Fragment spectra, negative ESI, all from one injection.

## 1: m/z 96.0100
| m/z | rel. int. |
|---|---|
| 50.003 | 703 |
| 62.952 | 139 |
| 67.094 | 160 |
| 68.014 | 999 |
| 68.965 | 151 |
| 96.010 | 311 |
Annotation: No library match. No confident formula. Precursor loses CO to 68.014, CH2O2 to 50.003. Elutes at 1859 s. Energy setting: 53.

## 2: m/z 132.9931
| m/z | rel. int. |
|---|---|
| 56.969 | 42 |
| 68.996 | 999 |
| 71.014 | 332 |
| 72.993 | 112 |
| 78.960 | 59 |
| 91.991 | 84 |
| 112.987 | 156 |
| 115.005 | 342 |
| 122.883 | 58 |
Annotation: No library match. No confident formula. The spectrum may be mixed. Elutes at 1865 s. Energy setting: 53.

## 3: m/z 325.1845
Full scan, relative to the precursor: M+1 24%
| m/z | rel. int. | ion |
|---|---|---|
| 61.989 | 140 |  |
| 79.958 | 598 |  |
| 89.863 | 131 |  |
| 91.992 | 479 |  |
| 110.858 | 130 |  |
| 119.052 | 650 |  |
| 131.969 | 157 |  |
| 133.066 | 145 | C9H9O- (C9H20O2S lost) |
| 183.013 | 999 | C8H7O3S- (C10H22 lost) |
| 325.185 | 478 | precursor |
Annotation: The ion is C18H29O3S-. Class: Benzene and substituted derivatives. A better scan would help confirm this. Elutes at 1866 s. Energy setting: 53.

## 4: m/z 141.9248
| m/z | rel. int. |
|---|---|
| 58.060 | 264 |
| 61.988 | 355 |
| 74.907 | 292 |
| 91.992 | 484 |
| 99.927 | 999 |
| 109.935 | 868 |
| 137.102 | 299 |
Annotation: Likely inorganic or metal-containing ion. A better scan would help confirm this. Elutes at 1868 s. Energy setting: 53.

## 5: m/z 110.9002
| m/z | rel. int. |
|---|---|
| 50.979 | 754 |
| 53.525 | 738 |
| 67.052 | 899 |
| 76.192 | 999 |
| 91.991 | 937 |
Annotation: Likely inorganic or metal-containing ion. A better scan would help confirm this. Elutes at 1869 s. Energy setting: 53.

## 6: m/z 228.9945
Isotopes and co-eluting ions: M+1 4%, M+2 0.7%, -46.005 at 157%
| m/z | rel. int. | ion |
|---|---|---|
| 68.996 | 999 | CF3- (C3H3F3O4 lost) |
| 112.987 | 282 |  |
| 182.990 | 74 | C3HF6O2- (CH2O2 lost) |
Annotation: Tentative composition C4H3F6O4-. Elutes at 1871 s. Energy setting: 53.

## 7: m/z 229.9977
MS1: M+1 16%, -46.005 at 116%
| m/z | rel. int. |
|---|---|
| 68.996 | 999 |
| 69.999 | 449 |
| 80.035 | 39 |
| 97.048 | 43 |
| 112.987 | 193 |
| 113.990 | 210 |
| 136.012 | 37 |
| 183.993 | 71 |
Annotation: Tentative composition C4H3F6O4-. The selected precursor is its M+1 isotope peak. Elutes at 1871 s. Energy setting: 53.

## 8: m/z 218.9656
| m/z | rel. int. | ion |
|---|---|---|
| 61.989 | 151 |  |
| 68.996 | 999 | CF3- (C2H2ClF3O2 lost) |
| 82.065 | 120 |  |
| 91.993 | 140 |  |
| 112.987 | 266 |  |
| 175.968 | 135 |  |
Annotation: Tentative composition C3H2ClF6O2-. Elutes at 1872 s. Energy setting: 53.

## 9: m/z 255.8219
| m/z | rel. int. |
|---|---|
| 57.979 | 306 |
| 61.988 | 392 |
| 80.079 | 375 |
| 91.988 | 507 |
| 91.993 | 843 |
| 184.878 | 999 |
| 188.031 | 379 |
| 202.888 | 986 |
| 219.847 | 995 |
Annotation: Likely inorganic or metal-containing ion. Elutes at 1872 s. Energy setting: 53.

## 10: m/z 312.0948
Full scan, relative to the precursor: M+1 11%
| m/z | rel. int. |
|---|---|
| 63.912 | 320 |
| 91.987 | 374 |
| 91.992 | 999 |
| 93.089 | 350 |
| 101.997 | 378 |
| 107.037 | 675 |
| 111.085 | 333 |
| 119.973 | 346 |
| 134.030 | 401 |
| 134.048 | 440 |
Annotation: Tentative composition C11H14N5O6-. A better scan would help confirm this. Much of the strong signal is not assigned to this ion. Elutes at 1872 s. Energy setting: 53.

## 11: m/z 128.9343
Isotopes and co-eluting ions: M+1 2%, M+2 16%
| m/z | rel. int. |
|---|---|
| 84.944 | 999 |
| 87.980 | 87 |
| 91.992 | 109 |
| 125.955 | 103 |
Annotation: Likely inorganic or metal-containing ion. Elutes at 1875 s. Energy setting: 53.

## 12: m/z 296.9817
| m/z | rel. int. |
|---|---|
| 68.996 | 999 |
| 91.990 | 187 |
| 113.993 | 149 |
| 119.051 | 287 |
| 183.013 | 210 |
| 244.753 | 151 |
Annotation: Tentative composition C5H4F6NaO6-. Another ion of the same compound would help confirm this. Elutes at 1875 s. Energy setting: 53.

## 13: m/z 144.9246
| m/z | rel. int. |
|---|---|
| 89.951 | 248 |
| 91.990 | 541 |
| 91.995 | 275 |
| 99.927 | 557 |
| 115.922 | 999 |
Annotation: Likely inorganic or metal-containing ion. A better scan would help confirm this. The spectrum may be mixed. Elutes at 1875 s. Energy setting: 53.

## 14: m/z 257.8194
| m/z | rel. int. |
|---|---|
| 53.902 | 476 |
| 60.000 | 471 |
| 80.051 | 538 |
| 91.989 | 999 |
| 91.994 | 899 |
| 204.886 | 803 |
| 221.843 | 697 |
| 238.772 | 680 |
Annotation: Likely inorganic or metal-containing ion. A better scan would help confirm this. Elutes at 1875 s. Energy setting: 53.

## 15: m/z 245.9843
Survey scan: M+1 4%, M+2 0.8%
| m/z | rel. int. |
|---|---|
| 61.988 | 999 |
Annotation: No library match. Formula candidates: C4H9NO7PS- (score 0.22, explains 55%). Elutes at 1878 s. Energy setting: 53.

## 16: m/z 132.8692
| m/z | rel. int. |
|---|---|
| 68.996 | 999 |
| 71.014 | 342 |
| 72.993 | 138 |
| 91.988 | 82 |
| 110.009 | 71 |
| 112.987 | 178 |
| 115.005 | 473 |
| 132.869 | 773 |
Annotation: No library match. No confident formula. The spectrum may be mixed. Elutes at 1878 s. Energy setting: 53.

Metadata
MS platform: Thermo Q Exactive Orbitrap
Run type: pooled QC
Run details: material: Duodenum; treatment group: Quality Control; chromatography: HILIC; Merck SeQuant ZIC-HILIC (150 x 2.1 mm, 5 µm); sample source: Quality Control
Project: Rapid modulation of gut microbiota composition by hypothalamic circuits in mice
